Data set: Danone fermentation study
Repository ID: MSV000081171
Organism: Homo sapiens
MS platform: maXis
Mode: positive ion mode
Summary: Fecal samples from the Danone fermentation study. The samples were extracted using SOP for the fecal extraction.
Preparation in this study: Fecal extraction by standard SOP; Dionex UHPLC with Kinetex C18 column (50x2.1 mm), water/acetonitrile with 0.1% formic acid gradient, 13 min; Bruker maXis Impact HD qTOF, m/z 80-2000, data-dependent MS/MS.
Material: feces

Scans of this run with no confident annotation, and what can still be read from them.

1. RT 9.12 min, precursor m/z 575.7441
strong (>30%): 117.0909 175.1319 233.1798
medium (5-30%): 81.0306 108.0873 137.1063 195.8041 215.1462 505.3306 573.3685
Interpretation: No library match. Formula: undetermined. By mass alone: 117.0909 C6H13O2+.

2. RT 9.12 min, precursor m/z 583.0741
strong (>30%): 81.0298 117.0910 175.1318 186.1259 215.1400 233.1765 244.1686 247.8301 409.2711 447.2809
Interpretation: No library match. Formula: undetermined. By mass alone: 117.0910 C6H13O2+.

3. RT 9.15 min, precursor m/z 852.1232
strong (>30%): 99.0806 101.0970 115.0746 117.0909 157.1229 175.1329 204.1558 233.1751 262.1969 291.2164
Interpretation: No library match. Formula: undetermined. By mass alone: 157.1229 C9H17O2+, 117.0909 C6H13O2+, 99.0806 C6H11O+.

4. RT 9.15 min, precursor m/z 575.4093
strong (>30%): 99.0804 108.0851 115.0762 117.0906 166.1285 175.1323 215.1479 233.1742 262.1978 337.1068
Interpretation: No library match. Formula: undetermined. By mass alone: 99.0804 C6H11O+.

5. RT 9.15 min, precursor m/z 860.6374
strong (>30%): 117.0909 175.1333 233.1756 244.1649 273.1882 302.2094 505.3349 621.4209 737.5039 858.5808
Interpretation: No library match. Formula: undetermined. By mass alone: 117.0909 C6H13O2+.

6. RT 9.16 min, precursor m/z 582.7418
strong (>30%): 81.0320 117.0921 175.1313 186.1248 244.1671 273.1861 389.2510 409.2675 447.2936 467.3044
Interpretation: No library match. Formula: undetermined.

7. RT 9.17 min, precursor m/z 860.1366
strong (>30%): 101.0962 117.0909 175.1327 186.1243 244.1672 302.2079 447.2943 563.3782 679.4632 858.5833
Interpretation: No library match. Formula: undetermined. By mass alone: 117.0909 C6H13O2+, 101.0962 C6H13O+.

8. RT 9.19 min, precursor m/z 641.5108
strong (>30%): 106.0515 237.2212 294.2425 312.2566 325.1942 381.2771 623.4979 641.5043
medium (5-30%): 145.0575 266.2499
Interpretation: [M+H]+ of C36H68N2O7; probably NAGlySer 15:0/16:0, CCCCCCCCCCCCCCC(=O)OC(CCCCCCCC)CCCCCCC(=O)NCC(=O)NC(CO)C(=O)O or a near isomer.

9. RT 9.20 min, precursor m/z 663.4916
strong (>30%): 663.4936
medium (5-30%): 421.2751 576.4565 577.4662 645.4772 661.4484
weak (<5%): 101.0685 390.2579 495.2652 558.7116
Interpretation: Ion formula probably C36H68N2NaO7+. This scan alone may not settle the call.

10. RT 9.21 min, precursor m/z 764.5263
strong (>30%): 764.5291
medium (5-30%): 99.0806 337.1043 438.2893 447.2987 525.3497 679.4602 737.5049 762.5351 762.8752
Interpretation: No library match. Formula: undetermined. By mass alone: 99.0806 C6H11O+.

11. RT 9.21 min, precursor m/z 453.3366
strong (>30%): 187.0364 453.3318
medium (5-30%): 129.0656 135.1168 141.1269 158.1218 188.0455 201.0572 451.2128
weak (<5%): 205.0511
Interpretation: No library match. Formula: undetermined. By mass alone: 135.1168 C10H15+, 129.0656 C5H9N2O2+.

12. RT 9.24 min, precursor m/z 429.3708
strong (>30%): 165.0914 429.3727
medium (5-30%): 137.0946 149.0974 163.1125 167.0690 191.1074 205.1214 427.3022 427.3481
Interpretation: The ion is C29H49O2+. This scan alone may not settle the call.

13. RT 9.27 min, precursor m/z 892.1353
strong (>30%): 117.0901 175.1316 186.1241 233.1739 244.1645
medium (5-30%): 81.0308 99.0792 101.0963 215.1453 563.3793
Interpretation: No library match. Formula: undetermined. By mass alone: 101.0963 C6H13O+.

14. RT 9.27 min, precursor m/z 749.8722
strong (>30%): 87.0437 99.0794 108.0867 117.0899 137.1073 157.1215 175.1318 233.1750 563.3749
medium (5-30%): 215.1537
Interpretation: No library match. Formula: undetermined. By mass alone: 137.1073 C8H13N2+, 87.0437 C4H7O2+.

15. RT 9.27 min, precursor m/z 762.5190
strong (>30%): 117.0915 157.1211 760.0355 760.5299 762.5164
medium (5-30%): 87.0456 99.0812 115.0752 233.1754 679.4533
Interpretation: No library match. Formula: undetermined. By mass alone: 117.0915 C6H13O2+, 115.0752 C6H11O2+.

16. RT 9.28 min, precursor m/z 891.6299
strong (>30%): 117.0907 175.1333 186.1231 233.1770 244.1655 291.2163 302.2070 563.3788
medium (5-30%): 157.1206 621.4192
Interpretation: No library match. Formula: undetermined.

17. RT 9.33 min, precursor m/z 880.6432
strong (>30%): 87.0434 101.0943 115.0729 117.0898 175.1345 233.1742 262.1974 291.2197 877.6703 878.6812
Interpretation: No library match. Formula: undetermined. By mass alone: 87.0434 C4H7O2+.

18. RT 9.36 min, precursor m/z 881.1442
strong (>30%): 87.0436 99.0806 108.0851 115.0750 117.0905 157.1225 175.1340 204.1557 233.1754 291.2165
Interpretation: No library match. Formula: undetermined. By mass alone: 157.1225 C9H17O2+, 99.0806 C6H11O+, 87.0436 C4H7O2+.

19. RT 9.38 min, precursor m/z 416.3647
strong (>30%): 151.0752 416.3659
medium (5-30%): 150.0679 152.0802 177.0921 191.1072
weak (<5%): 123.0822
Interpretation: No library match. Candidate ion formulas, none certain: C24H51NO2P+ (54% of fragment height).

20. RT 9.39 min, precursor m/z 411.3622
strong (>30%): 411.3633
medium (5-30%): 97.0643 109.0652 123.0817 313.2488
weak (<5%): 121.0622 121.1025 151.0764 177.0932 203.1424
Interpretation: Ion formula probably C29H47O+.

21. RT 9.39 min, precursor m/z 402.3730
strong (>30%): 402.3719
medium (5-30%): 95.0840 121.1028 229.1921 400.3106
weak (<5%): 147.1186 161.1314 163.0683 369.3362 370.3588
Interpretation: Ion formula probably C27H48NO+. This scan alone may not settle the call.

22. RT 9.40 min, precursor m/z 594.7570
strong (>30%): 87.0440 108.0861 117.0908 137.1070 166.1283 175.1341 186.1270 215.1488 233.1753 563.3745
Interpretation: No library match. Formula: undetermined. By mass alone: 137.1070 C8H13N2+, 117.0908 C6H13O2+, 87.0440 C4H7O2+.

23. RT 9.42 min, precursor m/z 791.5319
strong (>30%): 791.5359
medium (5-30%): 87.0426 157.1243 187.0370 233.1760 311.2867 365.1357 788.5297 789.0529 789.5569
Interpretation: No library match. Formula: undetermined.

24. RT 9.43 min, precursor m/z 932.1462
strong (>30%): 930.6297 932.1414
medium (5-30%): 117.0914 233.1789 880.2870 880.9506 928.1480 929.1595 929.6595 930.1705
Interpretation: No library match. Formula: undetermined. By mass alone: 117.0914 C6H13O2+.

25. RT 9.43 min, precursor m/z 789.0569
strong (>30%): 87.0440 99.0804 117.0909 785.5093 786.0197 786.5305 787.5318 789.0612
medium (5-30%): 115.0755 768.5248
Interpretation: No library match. Formula: undetermined. By mass alone: 117.0909 C6H13O2+, 115.0755 C6H11O2+, 99.0804 C6H11O+, 87.0440 C4H7O2+.

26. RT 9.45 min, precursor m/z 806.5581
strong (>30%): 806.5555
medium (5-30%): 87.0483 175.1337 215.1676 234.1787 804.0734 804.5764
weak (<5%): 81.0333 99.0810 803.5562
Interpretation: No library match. Formula: undetermined. By mass alone: 99.0810 C6H11O+, 81.0333 C5H5O+.

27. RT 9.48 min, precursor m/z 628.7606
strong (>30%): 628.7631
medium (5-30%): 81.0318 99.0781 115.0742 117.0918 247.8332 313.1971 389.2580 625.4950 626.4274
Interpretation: Reads as inorganic or metal-containing ion. This scan alone may not settle the call.

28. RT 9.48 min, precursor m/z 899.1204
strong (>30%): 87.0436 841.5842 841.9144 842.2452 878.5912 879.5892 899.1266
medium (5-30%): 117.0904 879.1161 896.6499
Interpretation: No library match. Formula: undetermined. Precursor loses HF to 879.1161. By mass alone: 87.0436 C4H7O2+.

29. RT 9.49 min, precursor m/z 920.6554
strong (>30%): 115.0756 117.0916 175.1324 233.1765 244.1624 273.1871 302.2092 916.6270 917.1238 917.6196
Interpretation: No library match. Formula: undetermined. By mass alone: 117.0916 C6H13O2+, 115.0756 C6H11O2+.

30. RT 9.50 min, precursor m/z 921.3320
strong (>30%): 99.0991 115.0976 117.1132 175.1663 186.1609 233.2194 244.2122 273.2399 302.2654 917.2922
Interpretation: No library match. Formula: undetermined. By mass alone: 117.1132 C4H13N4+, 115.0976 C4H11N4+.

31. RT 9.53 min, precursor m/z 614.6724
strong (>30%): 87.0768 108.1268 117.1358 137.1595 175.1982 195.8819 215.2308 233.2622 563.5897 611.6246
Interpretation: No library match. Formula: undetermined.

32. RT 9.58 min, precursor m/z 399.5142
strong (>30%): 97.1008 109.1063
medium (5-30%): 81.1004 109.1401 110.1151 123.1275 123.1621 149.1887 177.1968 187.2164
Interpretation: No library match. Formula: undetermined. By mass alone: 97.1008 C7H13+.

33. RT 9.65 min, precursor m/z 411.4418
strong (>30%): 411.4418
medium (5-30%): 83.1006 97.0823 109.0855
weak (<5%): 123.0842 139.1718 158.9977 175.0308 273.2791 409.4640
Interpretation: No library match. Formula: undetermined.

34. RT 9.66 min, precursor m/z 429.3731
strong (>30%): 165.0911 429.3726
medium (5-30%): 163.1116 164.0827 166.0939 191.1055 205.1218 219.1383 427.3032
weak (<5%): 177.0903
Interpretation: Ion C29H49O2+, likely [M+H]+ of C29H48O2; structure open. Class: Prenol lipids.
Chance of each structure for C29H48O2 [M+H]+: 0.30 C=C(C)CCCC(C)CCCC(C)CCCC1(C)CCc2c(C)c(O)c(C)c(C)c2O1; 0.03 C=C(C)C(CCC(C)CCCC(C)C)CCC1(C)CCc2c(C)c(O)c(C)c(C)c2O1; 0.67 other
Fragment ions: m/z 163.1116 C11H15O+; m/z 164.0827 C10H12O2+•; m/z 165.0911 C10H13O2+; m/z 177.0903 C11H13O2+; m/z 191.1055 C12H15O2+; m/z 205.1218 C13H17O2+; m/z 219.1383 C14H19O2+; m/z 429.3726 precursor
